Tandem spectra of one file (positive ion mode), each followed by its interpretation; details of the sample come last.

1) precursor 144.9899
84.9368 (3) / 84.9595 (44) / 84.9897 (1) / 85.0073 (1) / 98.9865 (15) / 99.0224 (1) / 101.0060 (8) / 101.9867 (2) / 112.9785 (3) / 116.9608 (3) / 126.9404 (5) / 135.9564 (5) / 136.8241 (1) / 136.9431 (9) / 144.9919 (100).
Reads as inorganic or metal-containing ion. tR 1496 s.

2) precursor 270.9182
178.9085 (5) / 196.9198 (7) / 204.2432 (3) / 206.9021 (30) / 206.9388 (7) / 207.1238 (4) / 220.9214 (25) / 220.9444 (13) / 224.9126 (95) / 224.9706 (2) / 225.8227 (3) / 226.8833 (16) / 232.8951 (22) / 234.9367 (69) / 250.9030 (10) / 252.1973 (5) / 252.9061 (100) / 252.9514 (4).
Reads as inorganic or metal-containing ion. tR 1497 s.

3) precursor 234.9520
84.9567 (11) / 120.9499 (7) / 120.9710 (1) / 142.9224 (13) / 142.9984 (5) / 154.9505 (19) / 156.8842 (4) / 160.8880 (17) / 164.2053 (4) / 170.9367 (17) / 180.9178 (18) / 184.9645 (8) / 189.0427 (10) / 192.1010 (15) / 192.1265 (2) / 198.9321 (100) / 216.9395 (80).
Reads as inorganic or metal-containing ion. tR 1497 s.

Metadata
Organism or sample type: Mus musculus
MS platform: 6545 Q-TOF LC/MS
Study design: Bronchoalveolar lavage fluid from mice with or without induced acute respiratory distress syndrome was analysed by untargeted metabolomics. ARDS mice were treated with engineered extracellular vesicles carrying IL-10 or IL-4, and compared with sham-treated and LPS-only mice and with healthy controls.
Health: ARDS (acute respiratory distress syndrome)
Treatment: LPS, no vesicle treatment
Extract: chloroform-methanol-water (1:3:1)
Latitude and longitude as deposited: 40.00 N, 83.02 W
Material: bronchoalveolar lavage fluid
Dataset: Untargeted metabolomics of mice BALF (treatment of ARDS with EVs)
